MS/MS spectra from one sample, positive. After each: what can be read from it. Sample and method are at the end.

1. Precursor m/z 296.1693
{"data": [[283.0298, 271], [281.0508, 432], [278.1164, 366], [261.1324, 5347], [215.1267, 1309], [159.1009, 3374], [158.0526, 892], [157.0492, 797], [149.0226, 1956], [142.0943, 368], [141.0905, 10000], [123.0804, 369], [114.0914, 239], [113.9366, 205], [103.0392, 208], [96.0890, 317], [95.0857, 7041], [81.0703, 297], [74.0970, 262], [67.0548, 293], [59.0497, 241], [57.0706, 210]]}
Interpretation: A weak lead: MG 9:1;O3, C12H22O7, [M+NH4]+. RT = 435 s.
Assigned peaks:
- m/z 95.0857 C7H11+
- m/z 141.0905 C8H13O2+
- m/z 149.0226 C8H5O3+
- m/z 157.0492 C7H9O4+
- m/z 159.1009 C8H15O3+
- m/z 261.1324 C12H21O6+ (H2O + NH3 lost)

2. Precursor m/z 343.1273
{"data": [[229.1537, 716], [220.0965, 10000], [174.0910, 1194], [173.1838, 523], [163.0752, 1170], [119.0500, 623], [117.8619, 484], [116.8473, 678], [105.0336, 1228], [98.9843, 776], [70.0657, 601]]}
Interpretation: C18H19N2O5+; most likely C18H18N2O5 as [M+H]+. No structure assigned. RT = 375 s.
Assigned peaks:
- m/z 70.0657 C4H8N+
- m/z 105.0336 C7H5O+
- m/z 119.0500 C8H7O+
- m/z 163.0752 C10H11O2+
- m/z 174.0910 C11H12NO+
- m/z 220.0965 C12H14NO3+

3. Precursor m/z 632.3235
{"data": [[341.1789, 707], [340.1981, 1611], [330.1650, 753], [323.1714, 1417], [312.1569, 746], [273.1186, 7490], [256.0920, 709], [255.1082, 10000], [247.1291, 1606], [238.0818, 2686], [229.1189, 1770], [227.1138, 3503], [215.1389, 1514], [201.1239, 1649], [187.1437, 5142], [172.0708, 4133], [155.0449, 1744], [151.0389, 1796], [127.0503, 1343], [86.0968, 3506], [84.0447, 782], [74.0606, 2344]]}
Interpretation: By mass alone: 155.0449 C6H7N2O3+, 127.0503 C5H7N2O2+, 86.0968 C5H12N+, 84.0447 C4H6NO+, 74.0606 C3H8NO+. Commonly read as 86.0968 (leucine or isoleucine immonium), though other structures fit. RT = 431 s

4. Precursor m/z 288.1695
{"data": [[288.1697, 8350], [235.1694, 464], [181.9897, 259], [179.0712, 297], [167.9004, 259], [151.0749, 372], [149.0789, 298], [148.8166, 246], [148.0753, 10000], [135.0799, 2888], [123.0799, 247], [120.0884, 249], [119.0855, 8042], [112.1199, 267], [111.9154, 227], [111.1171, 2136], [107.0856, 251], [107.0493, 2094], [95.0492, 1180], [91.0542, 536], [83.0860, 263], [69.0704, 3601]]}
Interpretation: Formula candidates: C16H22N3O2+, score 0.65. The first would be C16H21N3O2 as [M+H]+. If C16H22N3O2+: main product ions: 148.0753 C9H10NO+, 135.0799 C9H11O+, 119.0855 C9H11+, 111.1171 C8H15+, 107.0493 C7H7O+, 95.0492 C6H7O+, 91.0542 C7H7+, 69.0704 C5H9+. RT = 413 s

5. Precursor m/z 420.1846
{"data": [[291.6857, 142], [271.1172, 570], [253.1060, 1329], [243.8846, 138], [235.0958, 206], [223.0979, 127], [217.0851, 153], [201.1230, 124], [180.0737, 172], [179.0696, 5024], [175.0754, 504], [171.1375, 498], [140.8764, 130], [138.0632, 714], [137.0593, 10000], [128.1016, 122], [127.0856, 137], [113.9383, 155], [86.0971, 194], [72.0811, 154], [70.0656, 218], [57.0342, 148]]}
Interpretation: C18H30NO10+; most likely C18H26O10 as [M+NH4]+. No structure assigned. RT = 438 s.
Assigned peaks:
- m/z 137.0593 C8H9O2+
- m/z 171.1375 C10H19O2+
- m/z 175.0754 C11H11O2+
- m/z 179.0696 C10H11O3+
- m/z 253.1060 C13H17O5+
- m/z 271.1172 C13H19O6+

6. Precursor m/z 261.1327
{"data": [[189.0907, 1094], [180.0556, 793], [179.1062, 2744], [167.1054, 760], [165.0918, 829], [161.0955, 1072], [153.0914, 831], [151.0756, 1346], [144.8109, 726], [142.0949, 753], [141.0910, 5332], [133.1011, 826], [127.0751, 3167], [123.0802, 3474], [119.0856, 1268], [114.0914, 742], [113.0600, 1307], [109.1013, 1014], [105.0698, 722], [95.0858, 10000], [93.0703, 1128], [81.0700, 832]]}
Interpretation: Ion formula probably C12H21O6+. RT = 434 s.
Assigned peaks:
- m/z 81.0700 C6H9+
- m/z 93.0703 C7H9+
- m/z 95.0858 C7H11+
- m/z 105.0698 C8H9+
- m/z 109.1013 C8H13+
- m/z 113.0600 C6H9O2+
- m/z 119.0856 C9H11+
- m/z 123.0802 C8H11O+
- m/z 127.0751 C7H11O2+
- m/z 133.1011 C10H13+
- m/z 141.0910 C8H13O2+
- m/z 151.0756 C9H11O2+
- m/z 153.0914 C9H13O2+
- m/z 161.0955 C11H13O+
- m/z 165.0918 C10H13O2+ (C2H8O4 lost)
- m/z 179.1062 C11H15O2+ (CH6O4 lost)
- m/z 189.0907 C12H13O2+ (H8O4 lost)

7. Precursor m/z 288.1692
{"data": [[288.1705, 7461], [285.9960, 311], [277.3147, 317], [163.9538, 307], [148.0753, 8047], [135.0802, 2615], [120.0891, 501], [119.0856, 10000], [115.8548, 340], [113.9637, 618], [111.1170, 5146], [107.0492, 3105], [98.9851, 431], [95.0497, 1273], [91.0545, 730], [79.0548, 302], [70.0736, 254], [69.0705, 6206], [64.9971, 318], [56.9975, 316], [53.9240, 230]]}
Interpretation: Formula candidates: C16H22N3O2+, score 0.61. The first would be C16H21N3O2 as [M+H]+. If C16H22N3O2+: main product ions: 148.0753 C9H10NO+, 135.0802 C9H11O+, 119.0856 C9H11+, 111.1170 C8H15+, 107.0492 C7H7O+, 95.0497 C6H7O+, 91.0545 C7H7+, 69.0705 C5H9+. RT = 386 s

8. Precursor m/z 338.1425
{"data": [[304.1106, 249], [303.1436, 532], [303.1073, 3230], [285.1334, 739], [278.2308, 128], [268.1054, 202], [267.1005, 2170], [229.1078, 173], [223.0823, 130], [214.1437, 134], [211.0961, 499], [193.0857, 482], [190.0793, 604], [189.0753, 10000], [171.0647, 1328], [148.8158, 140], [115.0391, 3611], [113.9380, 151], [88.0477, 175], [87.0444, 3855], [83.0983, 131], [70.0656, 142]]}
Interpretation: Mass differences fit H2O + NH3 to 303.1073. By mass alone: 115.0391 C5H7O3+, 87.0444 C4H7O2+. RT = 442 s

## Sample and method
Organisms in the study include: Bacteria, Fungi
Instrument: Q Exactive Plus
Material: building material coupon swab
Setting: high humidity chamber (94% relative humidity)
Study: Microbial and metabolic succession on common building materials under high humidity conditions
Keywords: metabolomics, built environment
